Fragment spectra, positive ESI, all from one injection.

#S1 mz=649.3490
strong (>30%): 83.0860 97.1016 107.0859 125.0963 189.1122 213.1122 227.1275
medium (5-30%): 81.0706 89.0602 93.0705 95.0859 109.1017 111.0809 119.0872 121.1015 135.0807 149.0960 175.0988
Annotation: Fragments with one fitting formula: 149.0960 C10H13O+, 121.1015 C9H13+, 111.0809 C7H11O+, 109.1017 C8H13+, 107.0859 C8H11+, 97.1016 C7H13+, 95.0859 C7H11+, 93.0705 C7H9+, 89.0602 C4H9O2+, 83.0860 C6H11+. Possible markers: 89.0602 (polyethylene glycol unit). Eluted at 4.3 min.

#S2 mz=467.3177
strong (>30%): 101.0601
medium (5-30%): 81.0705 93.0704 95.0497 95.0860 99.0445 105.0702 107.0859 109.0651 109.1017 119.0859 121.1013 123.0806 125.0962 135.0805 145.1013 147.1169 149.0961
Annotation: Candidate ion formulas, none certain: C27H47O4S+ 0.78. Assuming C27H47O4S+: fragments: 149.0961 C10H13O+, 147.1169 C11H15+, 145.1013 C11H13+, 121.1013 C9H13+, 119.0859 C9H11+, 109.1017 C8H13+, 109.0651 C7H9O+, 107.0859 C8H11+, 105.0702 C8H9+, 101.0601 C5H9O2+, 99.0445 C5H7O2+, 95.0860 C7H11+, 95.0497 C6H7O+, 93.0704 C7H9+, 81.0705 C6H9+. Eluted at 4.4 min.

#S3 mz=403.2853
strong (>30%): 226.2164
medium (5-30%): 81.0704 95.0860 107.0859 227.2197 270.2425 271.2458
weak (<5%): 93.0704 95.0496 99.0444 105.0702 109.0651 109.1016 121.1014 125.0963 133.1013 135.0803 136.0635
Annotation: Fragments with one fitting formula: 107.0859 C8H11+, 95.0860 C7H11+, 81.0704 C6H9+. Eluted at 4.2 min.

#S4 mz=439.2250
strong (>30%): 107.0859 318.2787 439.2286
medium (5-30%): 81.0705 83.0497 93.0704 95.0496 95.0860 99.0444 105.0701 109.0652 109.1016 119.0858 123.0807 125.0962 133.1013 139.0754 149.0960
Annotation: Fragments with one fitting formula: 149.0960 C10H13O+, 133.1013 C10H13+, 119.0858 C9H11+, 109.1016 C8H13+, 109.0652 C7H9O+, 107.0859 C8H11+, 105.0701 C8H9+, 99.0444 C5H7O2+, 95.0860 C7H11+, 95.0496 C6H7O+, 93.0704 C7H9+, 83.0497 C5H7O+, 81.0705 C6H9+. Eluted at 4.3 min.

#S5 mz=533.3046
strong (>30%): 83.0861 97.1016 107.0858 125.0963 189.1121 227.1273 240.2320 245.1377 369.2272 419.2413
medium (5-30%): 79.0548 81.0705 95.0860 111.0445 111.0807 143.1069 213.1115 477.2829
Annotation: Fragments with one fitting formula: 143.1069 C8H15O2+, 111.0807 C7H11O+, 111.0445 C6H7O2+, 107.0858 C8H11+, 97.1016 C7H13+, 95.0860 C7H11+, 83.0861 C6H11+, 81.0705 C6H9+, 79.0548 C6H7+. Eluted at 4.3 min.

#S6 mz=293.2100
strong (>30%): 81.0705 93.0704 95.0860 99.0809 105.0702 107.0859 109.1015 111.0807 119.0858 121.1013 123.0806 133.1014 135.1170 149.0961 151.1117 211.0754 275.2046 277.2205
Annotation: Fragments with one fitting formula: 151.1117 C10H15O+, 149.0961 C10H13O+, 135.1170 C10H15+, 133.1014 C10H13+, 121.1013 C9H13+, 119.0858 C9H11+, 111.0807 C7H11O+, 109.1015 C8H13+, 107.0859 C8H11+, 105.0702 C8H9+, 99.0809 C6H11O+, 95.0860 C7H11+, 93.0704 C7H9+, 81.0705 C6H9+. Eluted at 4.3 min.

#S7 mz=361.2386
strong (>30%): 109.1015 [C8H13+] 167.0703 [C9H11O3+ (loss of C13H22O)] 240.2319
medium (5-30%): 81.0705 [C6H9+] 93.0703 [C7H9+] 95.0861 [C7H11+] 99.0445 [C5H7O2+] 105.0702 [C8H9+] 107.0859 [C8H11+] 115.0755 [C6H11O2+] 119.0858 [C9H11+] 121.1012 [C9H13+] 125.0963 133.1013 [C10H13+] 145.1011 [C11H13+] 147.1168 [C11H15+] 149.0961 [C10H13O+] 241.2352
Annotation: Ion formula C22H33O4+; adduct and structure open. Estimated probability 0.99. Eluted at 4.3 min.

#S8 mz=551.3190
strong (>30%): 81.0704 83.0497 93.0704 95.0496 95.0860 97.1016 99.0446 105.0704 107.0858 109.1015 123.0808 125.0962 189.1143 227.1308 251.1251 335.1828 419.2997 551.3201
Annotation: Fragments with one fitting formula: 109.1015 C8H13+, 107.0858 C8H11+, 105.0704 C8H9+, 99.0446 C5H7O2+, 97.1016 C7H13+, 95.0860 C7H11+, 95.0496 C6H7O+, 93.0704 C7H9+, 83.0497 C5H7O+, 81.0704 C6H9+. Eluted at 4.3 min.

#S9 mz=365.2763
strong (>30%): 126.0527 [C4H9NNaO2+] 262.2139 [C15H29NNaO+ (loss of C4H9NO2)] 307.2716 [C17H36N2NaO+ (loss of C2H2O2)] 365.2772 [C19H38N2NaO3+ precursor]
medium (5-30%): 240.2319 [C15H30NO+ (loss of C4H8NNaO2)] 241.2352 263.2173 308.2748
weak (<5%): 81.0705 [C6H9+] 93.0703 [C7H9+] 95.0860 [C7H11+] 99.0445 [C5H7O2+] 107.0858 [C8H11+] 109.0650 109.1015 [C8H13+] 119.0857 127.0563 133.1011
Annotation: Likely Lauramidopropyl betaine, CCCCCCCCCCCC(=O)NCCC[N+](C)(C)CC(=O)[O-] or a close isomer (C19H38N2O3, [M+Na]+). Estimated probability 0.84. Eluted at 4.3 min.
Ranked candidates for C19H38N2O3 [M+Na]+: Lauramidopropyl betaine, CCCCCCCCCCCC(=O)NCCC[N+](C)(C)CC(=O)[O-] (0.84); none of these (0.16)

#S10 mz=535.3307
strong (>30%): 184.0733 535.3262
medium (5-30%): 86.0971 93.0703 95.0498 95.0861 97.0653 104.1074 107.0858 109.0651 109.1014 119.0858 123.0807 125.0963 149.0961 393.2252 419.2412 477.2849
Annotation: Fragments with one fitting formula: 149.0961 C10H13O+, 119.0858 C9H11+, 109.1014 C8H13+, 109.0651 C7H9O+, 107.0858 C8H11+, 104.1074 C5H14NO+, 97.0653 C6H9O+, 95.0861 C7H11+, 95.0498 C6H7O+, 93.0703 C7H9+, 86.0971 C5H12N+. Candidate ion formulas, none certain: C28H47N4O4S+ 0.08. Eluted at 4.3 min.

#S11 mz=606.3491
strong (>30%): 97.0653 [C6H9O+] 97.1016 [C7H13+] 107.0859 [C8H11+] 125.0963 139.0753 [C8H11O2+] 189.1121 [C9H17O4+] 227.1276 [C12H19O4+] 245.1379 [C12H21O5+] 415.2324 [C21H35O8+ (loss of C8H17NO4)]
medium (5-30%): 81.0705 [C6H9+] 83.0861 [C6H11+] 93.0703 [C7H9+] 95.0860 [C7H11+] 111.0808 [C7H11O+] 167.0702 [C9H11O3+] 171.1019 [C9H15O3+] 387.2392 [C20H35O7+] 416.2352
Annotation: Tentative composition C29H52NO12+. Eluted at 4.4 min.

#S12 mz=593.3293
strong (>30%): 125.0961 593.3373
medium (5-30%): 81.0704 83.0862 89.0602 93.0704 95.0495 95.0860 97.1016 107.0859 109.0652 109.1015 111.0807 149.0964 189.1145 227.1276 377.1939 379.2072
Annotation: Fragments with one fitting formula: 149.0964 C10H13O+, 111.0807 C7H11O+, 109.1015 C8H13+, 109.0652 C7H9O+, 107.0859 C8H11+, 97.1016 C7H13+, 95.0860 C7H11+, 95.0495 C6H7O+, 93.0704 C7H9+, 89.0602 C4H9O2+, 83.0862 C6H11+, 81.0704 C6H9+. Possible markers: 89.0602 (polyethylene glycol unit). Eluted at 4.4 min.

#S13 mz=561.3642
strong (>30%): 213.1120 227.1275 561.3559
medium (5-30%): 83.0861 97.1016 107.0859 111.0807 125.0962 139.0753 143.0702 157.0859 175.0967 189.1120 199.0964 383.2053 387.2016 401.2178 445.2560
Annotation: Fragments with one fitting formula: 157.0859 C8H13O3+, 143.0702 C7H11O3+, 111.0807 C7H11O+, 107.0859 C8H11+, 97.1016 C7H13+, 83.0861 C6H11+. Candidate ion formulas, none certain: C26H55N2NaO7P+ 0.16; C29H53O10+ 0.15. Eluted at 4.4 min.

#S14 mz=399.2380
strong (>30%): 83.0861 [C6H11+] 97.1016 [C7H13+] 107.0858 [C8H11+] 109.1015 [C8H13+] 125.0962 189.1121 [C9H17O4+] 227.1273 [C12H19O4+ (loss of C9H16O3)] 399.2393 [C21H35O7+ precursor]
medium (5-30%): 79.0547 [C6H7+] 81.0704 [C6H9+] 93.0704 [C7H9+] 95.0496 [C6H7O+] 95.0860 [C7H11+] 99.0445 [C5H7O2+] 111.0806 [C7H11O+] 135.0803 173.1174 [C9H17O3+] 240.2321
Annotation: C21H35O7+; most likely C21H34O7 as [M+H]+. No structure assigned. Estimated probability 0.71. Eluted at 4.3 min.

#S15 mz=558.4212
strong (>30%): 117.0913 [C6H13O2+] 175.1329 [C9H19O3+]
medium (5-30%): 99.0808 [C6H11O+] 115.0756 [C6H11O2+] 118.0945 176.1363 233.1746 [C12H25O4+]
weak (<5%): 97.0652 101.0965 [C6H13O+] 157.1222 159.1376 234.1778 251.1851 291.2164 [C15H31O5+] 349.2574 447.3471 541.3943 542.3972
Annotation: [M+NH4]+ of C27H56O10; best candidate, uncertain: PPG (9), CC(O)COC(C)COC(C)COC(C)COC(C)COC(C)COC(C)COC(C)COC(C)CO. Estimated probability 0.67. Eluted at 4.2 min.
Ranked candidates for C27H56O10 [M+NH4]+: PPG (9), CC(O)COC(C)COC(C)COC(C)COC(C)COC(C)COC(C)COC(C)COC(C)CO (0.67); none of these (0.33)

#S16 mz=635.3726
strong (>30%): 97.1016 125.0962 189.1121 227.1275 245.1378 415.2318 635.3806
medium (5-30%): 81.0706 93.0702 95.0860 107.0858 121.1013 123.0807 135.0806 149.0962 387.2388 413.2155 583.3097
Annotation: Fragments with one fitting formula: 149.0962 C10H13O+, 121.1013 C9H13+, 107.0858 C8H11+, 97.1016 C7H13+, 95.0860 C7H11+, 93.0702 C7H9+, 81.0706 C6H9+. Eluted at 4.4 min.

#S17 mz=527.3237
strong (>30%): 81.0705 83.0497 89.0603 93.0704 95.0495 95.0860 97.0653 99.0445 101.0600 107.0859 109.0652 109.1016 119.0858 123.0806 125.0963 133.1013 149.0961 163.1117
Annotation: Fragments with one fitting formula: 163.1117 C11H15O+, 149.0961 C10H13O+, 133.1013 C10H13+, 119.0858 C9H11+, 109.1016 C8H13+, 109.0652 C7H9O+, 107.0859 C8H11+, 101.0600 C5H9O2+, 99.0445 C5H7O2+, 97.0653 C6H9O+, 95.0860 C7H11+, 95.0495 C6H7O+, 93.0704 C7H9+, 89.0603 C4H9O2+, 83.0497 C5H7O+, 81.0705 C6H9+. Possible markers: 89.0603 (polyethylene glycol unit). Candidate ion formulas, none certain: C25H51O9S+ 0.09. Eluted at 4.3 min.

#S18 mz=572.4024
strong (>30%): 131.0704 [C6H11O3+]
medium (5-30%): 81.0705 [C6H9+] 83.0498 [C5H7O+] 85.0654 [C5H9O+] 93.0703 [C7H9+] 95.0496 [C6H7O+] 95.0861 [C7H11+] 103.0758 [C5H11O2+] 107.0859 [C8H11+] 109.0652 [C7H9O+] 117.0912 [C6H13O2+] 123.0807 125.0963 133.1013 [C10H13+] 143.1066 [C8H15O2+] 153.0911 [C9H13O2+] 189.1122 [C9H17O4+] 227.1276 [C12H19O4+]
Annotation: Tentative composition C27H58NO11+. A better scan would help confirm this. Estimated probability 0.55. Eluted at 4.3 min.
Ranked candidates for C27H54O11 [M+NH4]+: CC(O)COC(C)COC(C)COC(C)COC(C)COC(C)COC(C)COC(C)COC(C)C(=O)O (in silico) (0.11); CC(O)COC(C)COC(C)COC(C)C(=O)OC(C)COC(C)COC(C)COC(C)COC(C)CO (0.03); none of these (0.86)

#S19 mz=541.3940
strong (>30%): 117.0913 [C6H13O2+] 175.1329 [C9H19O3+]
medium (5-30%): 81.0705 [C6H9+] 97.0652 [C6H9O+] 99.0808 [C6H11O+] 107.0858 [C8H11+] 115.0756 [C6H11O2+] 118.0945 125.0963 233.1743 [C12H25O4+] 447.3467
weak (<5%): 95.0860 [C7H11+] 99.0445 [C5H7O2+] 101.0965 [C6H13O+] 109.1015 [C8H13+] 133.1012 143.1066 [C8H15O2+] 157.1223 [C9H17O2+]
Annotation: [M+H]+ of C27H56O10; best candidate, uncertain: PPG (9), CC(O)COC(C)COC(C)COC(C)COC(C)COC(C)COC(C)COC(C)COC(C)CO. Estimated probability 0.64. Eluted at 4.3 min.
Ranked candidates for C27H56O10 [M+H]+: PPG (9), CC(O)COC(C)COC(C)COC(C)COC(C)COC(C)COC(C)COC(C)COC(C)CO (0.64); none of these (0.36)

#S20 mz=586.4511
strong (>30%): 117.0913 [C6H13O2+] 175.1329 [C9H19O3+]
medium (5-30%): 81.0704 [C6H9+] 93.0705 [C7H9+] 95.0496 [C6H7O+] 95.0860 [C7H11+] 97.0653 [C6H9O+] 99.0444 [C5H7O2+] 99.0809 [C6H11O+] 107.0858 [C8H11+] 109.0652 [C7H9O+] 115.0756 [C6H11O2+] 118.0945 123.0807 125.0962 143.1067 [C8H15O2+] 227.1275 [C12H19O4+] 233.1744 [C12H25O4+]
Annotation: C29H64NO10+; most likely C29H60O10 as [M+NH4]+. No structure assigned. A better scan would help confirm this. Estimated probability 0.85. Eluted at 4.2 min.

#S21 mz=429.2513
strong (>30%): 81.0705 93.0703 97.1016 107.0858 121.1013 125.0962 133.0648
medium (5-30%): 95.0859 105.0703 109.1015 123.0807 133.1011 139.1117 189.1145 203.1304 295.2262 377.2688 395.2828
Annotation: Fragments with one fitting formula: 139.1117 C9H15O+, 133.1011 C10H13+, 121.1013 C9H13+, 109.1015 C8H13+, 107.0858 C8H11+, 105.0703 C8H9+, 97.1016 C7H13+, 95.0859 C7H11+, 93.0703 C7H9+, 81.0705 C6H9+. Eluted at 4.2 min.

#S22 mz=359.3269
strong (>30%): 240.2319 [C15H30NO+ (loss of C5H13NO2)]
medium (5-30%): 160.0967 [C7H14NO3+ (loss of C13H29N)] 241.2352 256.2268 [C15H30NO2+ (loss of C5H13NO)] 359.3266 [C20H43N2O3+ precursor]
weak (<5%): 81.0704 93.0704 95.0860 107.0858 109.1014 115.0756 120.1020 125.0961 145.1009 149.0959 183.1743 226.2161 257.2305
Annotation: Likely CCCCCCCCCCCC(=O)NCCC[N+](C)(C)CC(O)CO or a close isomer (C20H43N2O3, [M]+). Estimated probability 0.72. Eluted at 4.2 min.
Ranked candidates for C20H43N2O3 [M]+: CCCCCCCCCCCC(=O)NCCC[N+](C)(C)CC(O)CO (0.72); none of these (0.28)

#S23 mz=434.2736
strong (>30%): 109.1016 [C8H13+] 125.0963 189.1123 [C9H17O4+] 227.1277 [C12H19O4+] 245.1380 [C12H21O5+ (loss of C9H19NO3)] 399.2379 [C21H35O7+ (loss of H2O + NH3)]
medium (5-30%): 81.0705 [C6H9+] 93.0704 [C7H9+] 95.0861 [C7H11+] 97.1017 [C7H13+] 107.0859 [C8H11+] 109.0651 [C7H9O+] 119.0857 [C9H11+] 139.0502 173.1176 [C9H17O3+] 228.1311 229.1434 [C12H21O4+] 400.2415
Annotation: C21H40NO8+; most likely C21H36O8 as [M+NH4]+. No structure assigned. Estimated probability 0.98. Eluted at 4.4 min.

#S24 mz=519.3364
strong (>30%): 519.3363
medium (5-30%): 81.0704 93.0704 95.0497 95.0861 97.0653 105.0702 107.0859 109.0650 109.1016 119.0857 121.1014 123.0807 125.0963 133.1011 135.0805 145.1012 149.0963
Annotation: Fragments with one fitting formula: 149.0963 C10H13O+, 145.1012 C11H13+, 133.1011 C10H13+, 121.1014 C9H13+, 119.0857 C9H11+, 109.1016 C8H13+, 109.0650 C7H9O+, 107.0859 C8H11+, 105.0702 C8H9+, 97.0653 C6H9O+, 95.0861 C7H11+, 95.0497 C6H7O+, 93.0704 C7H9+, 81.0704 C6H9+. Candidate ion formulas, none certain: C36H43N2O+ 0.29. Eluted at 4.4 min.

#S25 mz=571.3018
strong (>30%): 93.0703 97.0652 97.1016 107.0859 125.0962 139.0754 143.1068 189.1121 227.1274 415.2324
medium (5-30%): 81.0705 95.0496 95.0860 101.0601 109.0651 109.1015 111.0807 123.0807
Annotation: Fragments with one fitting formula: 143.1068 C8H15O2+, 111.0807 C7H11O+, 109.1015 C8H13+, 109.0651 C7H9O+, 107.0859 C8H11+, 101.0601 C5H9O2+, 97.1016 C7H13+, 97.0652 C6H9O+, 95.0860 C7H11+, 95.0496 C6H7O+, 93.0703 C7H9+, 81.0705 C6H9+. Candidate ion formulas, none certain: C29H48O9P+ 0.31; C31H43N2O8+ 0.11. Eluted at 4.4 min.

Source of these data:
Source given for the study: environmental samples
Mass spectrometer: Q Exactive
Study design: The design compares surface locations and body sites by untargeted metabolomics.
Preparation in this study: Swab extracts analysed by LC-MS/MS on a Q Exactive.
Material: car surface swab
Study: MS Human habitat Group 3
Tags: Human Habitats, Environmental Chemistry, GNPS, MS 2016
